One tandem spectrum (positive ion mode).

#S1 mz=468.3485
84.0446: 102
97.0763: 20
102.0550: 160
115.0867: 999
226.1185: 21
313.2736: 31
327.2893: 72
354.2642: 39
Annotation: Low-mass fragments fit 115.0867 C5H11N2O+, 102.0550 C4H8NO2+, 84.0446 C4H6NO+. Retention time: 310 s.

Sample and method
Organism: Bacillus subtilis
Instrument: Q Exactive
Project: Bacillus-Fungus interaction IV
